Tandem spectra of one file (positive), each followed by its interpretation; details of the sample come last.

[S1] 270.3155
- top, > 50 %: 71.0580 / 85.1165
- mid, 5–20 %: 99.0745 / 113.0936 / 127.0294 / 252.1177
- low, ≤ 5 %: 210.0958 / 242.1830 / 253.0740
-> Composition C18H40N+; not identified further. Some main peaks are unassigned, so the spectrum may be mixed. RT = 1830 s

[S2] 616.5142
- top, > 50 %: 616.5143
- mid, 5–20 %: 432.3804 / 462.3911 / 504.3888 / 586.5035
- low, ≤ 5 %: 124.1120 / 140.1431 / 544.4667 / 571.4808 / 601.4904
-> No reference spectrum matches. No formula scored well. Precursor loses CH2O to 586.5035. Low-mass fragments fit 140.1431 C9H18N+, 124.1120 C8H14N+. RT = 1831 s

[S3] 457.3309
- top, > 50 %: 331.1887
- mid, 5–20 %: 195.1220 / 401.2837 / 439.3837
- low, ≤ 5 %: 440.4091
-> Best ion formula, uncertain: C29H45O4+. RT = 1832 s.
Annotated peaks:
331.1887 C20H27O4+ (C9H18 lost)
Candidates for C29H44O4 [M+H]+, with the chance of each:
11% Calvatianone, COC(=O)CC12OC3=CC(=O)CCC3(C)C1CCC1(C)C(C(C)C=CC(C)C(C)C)CCC12
89% something else

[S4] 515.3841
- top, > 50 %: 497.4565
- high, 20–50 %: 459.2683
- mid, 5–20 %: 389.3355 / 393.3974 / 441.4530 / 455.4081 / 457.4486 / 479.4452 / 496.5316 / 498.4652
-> Best ion formula, uncertain: C31H51N2O4+. Another ion of the same compound would help confirm this. Some main peaks are unassigned, so the spectrum may be mixed. RT = 1834 s

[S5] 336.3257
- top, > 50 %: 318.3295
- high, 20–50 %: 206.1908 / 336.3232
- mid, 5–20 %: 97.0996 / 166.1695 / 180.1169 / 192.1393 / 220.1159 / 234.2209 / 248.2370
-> Composition C22H42NO+; not identified further. A better scan would help confirm this. Some main peaks are unassigned, so the spectrum may be mixed. RT = 1839 s

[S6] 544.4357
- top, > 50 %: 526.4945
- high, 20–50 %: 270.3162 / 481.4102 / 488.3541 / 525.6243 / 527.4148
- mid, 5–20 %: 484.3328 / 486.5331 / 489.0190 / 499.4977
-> Best ion formula, uncertain: C34H58NO4+. A better scan would help confirm this. RT = 1842 s

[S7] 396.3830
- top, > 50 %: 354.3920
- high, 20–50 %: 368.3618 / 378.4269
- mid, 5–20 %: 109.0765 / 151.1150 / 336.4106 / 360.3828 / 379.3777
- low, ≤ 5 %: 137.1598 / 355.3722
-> Composition C25H50NO2+; not identified further. A better scan would help confirm this. Some main peaks are unassigned, so the spectrum may be mixed. RT = 1845 s

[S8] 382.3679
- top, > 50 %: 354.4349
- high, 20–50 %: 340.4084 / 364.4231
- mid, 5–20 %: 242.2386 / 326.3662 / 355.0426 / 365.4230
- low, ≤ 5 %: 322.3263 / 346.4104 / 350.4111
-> Composition C24H48NO2+; not identified further. A better scan would help confirm this. Some main peaks are unassigned, so the spectrum may be mixed. RT = 1846 s

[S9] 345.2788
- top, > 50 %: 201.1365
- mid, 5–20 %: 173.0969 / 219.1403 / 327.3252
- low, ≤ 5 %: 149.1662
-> Composition C23H37O2+; not identified further. A better scan would help confirm this. Some main peaks are unassigned, so the spectrum may be mixed. RT = 1849 s

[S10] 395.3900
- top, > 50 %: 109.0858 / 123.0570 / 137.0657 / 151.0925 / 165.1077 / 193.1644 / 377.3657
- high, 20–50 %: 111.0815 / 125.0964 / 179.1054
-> Composition C26H51O2+; not identified further. A better scan would help confirm this. Some main peaks are unassigned, so the spectrum may be mixed. RT = 1849 s

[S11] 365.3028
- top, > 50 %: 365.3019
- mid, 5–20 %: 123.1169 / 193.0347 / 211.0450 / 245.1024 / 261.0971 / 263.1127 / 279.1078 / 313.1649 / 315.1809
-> Best ion formula, uncertain: C23H41O3+. A better scan would help confirm this. RT = 1851 s

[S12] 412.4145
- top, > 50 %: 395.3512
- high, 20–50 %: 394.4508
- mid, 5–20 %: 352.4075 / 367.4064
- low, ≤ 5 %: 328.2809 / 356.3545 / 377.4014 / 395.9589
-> Best ion formula, uncertain: C26H54NO2+. A better scan would help confirm this. Some main peaks are unassigned, so the spectrum may be mixed. RT = 1853 s

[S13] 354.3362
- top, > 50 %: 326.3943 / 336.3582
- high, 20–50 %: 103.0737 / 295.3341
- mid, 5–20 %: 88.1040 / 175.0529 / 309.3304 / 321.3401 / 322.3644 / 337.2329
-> Best ion formula, uncertain: C22H44NO2+. Some main peaks are unassigned, so the spectrum may be mixed. RT = 1854 s

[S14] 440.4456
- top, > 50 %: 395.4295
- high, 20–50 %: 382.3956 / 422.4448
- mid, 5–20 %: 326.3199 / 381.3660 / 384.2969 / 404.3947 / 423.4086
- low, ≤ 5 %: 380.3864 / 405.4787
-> Best ion formula, uncertain: C28H58NO2+. A better scan would help confirm this. Some main peaks are unassigned, so the spectrum may be mixed. RT = 1856 s

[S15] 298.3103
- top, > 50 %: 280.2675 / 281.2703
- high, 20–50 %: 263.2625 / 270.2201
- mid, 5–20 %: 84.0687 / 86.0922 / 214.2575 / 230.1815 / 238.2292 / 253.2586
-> Composition C19H40NO+; not identified further. RT = 1861 s

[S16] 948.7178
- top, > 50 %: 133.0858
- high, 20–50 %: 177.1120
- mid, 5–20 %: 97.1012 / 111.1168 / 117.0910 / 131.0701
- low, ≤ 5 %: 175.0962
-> [M+NH4]+ of C48H98O16; a weak lead is CCCCCCCCCCCCCCCCCCOCCOCCOCCOCCOCCOCCOCCOCCOCCOCCOCCOCCOCCOCCOCCO or something close to it. Likely class: Organooxygen compounds. RT = 1863 s.
Annotated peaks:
177.1120 C8H17O4+
133.0858 C6H13O3+
131.0701 C6H11O3+
117.0910 C6H13O2+
111.1168 C8H15+
97.1012 C7H13+
Candidates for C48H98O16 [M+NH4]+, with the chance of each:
62% CCCCCCCCCCCCCCCCCCOCCOCCOCCOCCOCCOCCOCCOCCOCCOCCOCCOCCOCCOCCOCCO
38% something else

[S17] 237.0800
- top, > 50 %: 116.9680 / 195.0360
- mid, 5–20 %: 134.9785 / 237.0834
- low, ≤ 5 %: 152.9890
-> Likely calcium adduct ion: CaC8H21O3S+. RT = 1865 s

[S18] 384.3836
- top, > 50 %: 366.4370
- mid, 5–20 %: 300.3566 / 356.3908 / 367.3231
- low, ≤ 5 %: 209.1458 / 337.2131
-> Composition C24H50NO2+; not identified further. Some main peaks are unassigned, so the spectrum may be mixed. RT = 1866 s

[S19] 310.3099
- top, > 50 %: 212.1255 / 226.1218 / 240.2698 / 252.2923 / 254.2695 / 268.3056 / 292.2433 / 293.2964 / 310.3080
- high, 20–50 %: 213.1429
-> Best ion formula, uncertain: C20H40NO+. Some main peaks are unassigned, so the spectrum may be mixed. RT = 1867 s

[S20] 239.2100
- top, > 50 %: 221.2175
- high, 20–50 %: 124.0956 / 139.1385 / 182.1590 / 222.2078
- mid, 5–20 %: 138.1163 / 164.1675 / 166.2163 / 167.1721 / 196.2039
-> Best ion formula, uncertain: C14H27N2O+. A better scan would help confirm this. Some main peaks are unassigned, so the spectrum may be mixed. RT = 1870 s

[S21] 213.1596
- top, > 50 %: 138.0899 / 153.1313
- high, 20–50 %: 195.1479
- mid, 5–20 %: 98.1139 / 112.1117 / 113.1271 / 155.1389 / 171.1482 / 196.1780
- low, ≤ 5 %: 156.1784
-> Ion C11H21N2O2+, likely [M+H]+ of C11H20N2O2; structure open. Some main peaks are unassigned, so the spectrum may be mixed. RT = 1872 s

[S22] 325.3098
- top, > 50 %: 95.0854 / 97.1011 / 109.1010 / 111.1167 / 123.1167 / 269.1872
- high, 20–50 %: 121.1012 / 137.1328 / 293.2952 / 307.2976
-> Ion C21H41O2+, likely [M+H]+ of C21H40O2; structure open. RT = 1875 s.
Annotated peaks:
307.2976 C21H39O+ (H2O lost)
137.1328 C10H17+ (C11H24O2 lost)
123.1167 C9H15+
121.1012 C9H13+
111.1167 C8H15+
109.1010 C8H13+
97.1011 C7H13+
95.0854 C7H11+

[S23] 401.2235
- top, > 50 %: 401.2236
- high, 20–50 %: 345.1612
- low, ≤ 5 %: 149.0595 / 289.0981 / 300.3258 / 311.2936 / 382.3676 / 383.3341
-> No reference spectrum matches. Ranked ion formulas (unconfirmed): C24H34O3P+ (score 0.09, explains 65%). Precursor loses C4H8 to 345.1612. RT = 1877 s

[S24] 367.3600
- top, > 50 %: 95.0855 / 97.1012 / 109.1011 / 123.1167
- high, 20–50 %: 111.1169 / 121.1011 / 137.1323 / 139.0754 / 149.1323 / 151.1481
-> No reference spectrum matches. No formula scored well. Low-mass fragments fit 151.1481 C11H19+, 149.1323 C11H17+, 137.1323 C10H17+, 123.1167 C9H15+, 121.1011 C9H13+, 111.1169 C8H15+, 109.1011 C8H13+, 97.1012 C7H13+, 95.0855 C7H11+. RT = 1878 s

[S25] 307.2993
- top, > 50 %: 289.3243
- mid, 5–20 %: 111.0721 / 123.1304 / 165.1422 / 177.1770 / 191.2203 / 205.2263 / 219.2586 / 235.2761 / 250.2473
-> Composition C21H39O+; not identified further. A better scan would help confirm this. Some main peaks are unassigned, so the spectrum may be mixed. RT = 1880 s

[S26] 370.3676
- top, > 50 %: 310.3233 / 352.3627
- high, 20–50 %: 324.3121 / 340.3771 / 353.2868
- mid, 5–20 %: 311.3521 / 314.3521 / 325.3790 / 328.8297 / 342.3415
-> Best ion formula, uncertain: C23H48NO2+. Some main peaks are unassigned, so the spectrum may be mixed. RT = 1884 s

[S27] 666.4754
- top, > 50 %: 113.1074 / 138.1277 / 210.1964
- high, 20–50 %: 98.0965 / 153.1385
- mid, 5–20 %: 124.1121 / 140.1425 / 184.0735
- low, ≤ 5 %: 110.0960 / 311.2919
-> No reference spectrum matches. No formula scored well. Low-mass fragments fit 153.1385 C9H17N2+, 140.1425 C9H18N+, 138.1277 C9H16N+, 124.1121 C8H14N+, 113.1074 C6H13N2+, 98.0965 C6H12N+. RT = 1884 s

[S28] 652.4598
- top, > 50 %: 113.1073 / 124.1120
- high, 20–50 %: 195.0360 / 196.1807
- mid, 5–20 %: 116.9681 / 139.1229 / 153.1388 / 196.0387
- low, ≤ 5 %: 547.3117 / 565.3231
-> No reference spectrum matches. No formula scored well. Low-mass fragments fit 153.1388 C9H17N2+, 139.1229 C8H15N2+, 124.1120 C8H14N+, 113.1073 C6H13N2+. RT = 1889 s

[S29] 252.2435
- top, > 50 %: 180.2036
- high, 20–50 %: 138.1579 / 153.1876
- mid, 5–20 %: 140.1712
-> Composition C15H30N3+; not identified further. A better scan would help confirm this. Some main peaks are unassigned, so the spectrum may be mixed. RT = 1890 s

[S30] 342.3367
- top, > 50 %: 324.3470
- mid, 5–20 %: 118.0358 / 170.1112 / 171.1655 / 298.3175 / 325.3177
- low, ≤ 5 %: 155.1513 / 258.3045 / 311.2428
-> Best ion formula, uncertain: C21H44NO2+. A better scan would help confirm this. Some main peaks are unassigned, so the spectrum may be mixed. RT = 1895 s

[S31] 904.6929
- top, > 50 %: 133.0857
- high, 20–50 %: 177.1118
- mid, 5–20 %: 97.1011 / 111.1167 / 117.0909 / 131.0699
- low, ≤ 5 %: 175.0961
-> [M+NH4]+ of C46H94O15; a weak lead is CCCCCCCCCCCCCCCCCCOCCOCCOCCOCCOCCOCCOCCOCCOCCOCCOCCOCCOCCOCCO or something close to it. RT = 1898 s.
Annotated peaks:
177.1118 C8H17O4+
133.0857 C6H13O3+
131.0699 C6H11O3+
117.0909 C6H13O2+
111.1167 C8H15+
97.1011 C7H13+
Candidates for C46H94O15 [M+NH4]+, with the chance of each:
60% CCCCCCCCCCCCCCCCCCOCCOCCOCCOCCOCCOCCOCCOCCOCCOCCOCCOCCOCCOCCO
40% something else

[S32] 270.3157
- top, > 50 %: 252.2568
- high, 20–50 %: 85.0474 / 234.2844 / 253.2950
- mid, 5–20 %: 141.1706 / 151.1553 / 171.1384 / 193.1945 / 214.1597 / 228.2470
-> Best ion formula, uncertain: C18H40N+. Some main peaks are unassigned, so the spectrum may be mixed. RT = 1901 s

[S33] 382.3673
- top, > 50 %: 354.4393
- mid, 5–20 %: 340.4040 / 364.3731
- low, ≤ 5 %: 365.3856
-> Best ion formula, uncertain: C24H48NO2+. A better scan would help confirm this. Some main peaks are unassigned, so the spectrum may be mixed. RT = 1909 s

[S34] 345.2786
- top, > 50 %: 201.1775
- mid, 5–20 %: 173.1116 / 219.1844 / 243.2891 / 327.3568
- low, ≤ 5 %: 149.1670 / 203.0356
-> Best ion formula, uncertain: C23H37O2+. A better scan would help confirm this. Some main peaks are unassigned, so the spectrum may be mixed. RT = 1914 s

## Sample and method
Organism: Homo sapiens
MS platform: LTQ Orbitrap Velos
Run details: time: 0 h; method: lipidomics LC-MS/MS positive mode, HSS T3 column, LTQ Orbitrap Velos; material: primary human airway epithelial cells; treatment: mock infection
Dataset: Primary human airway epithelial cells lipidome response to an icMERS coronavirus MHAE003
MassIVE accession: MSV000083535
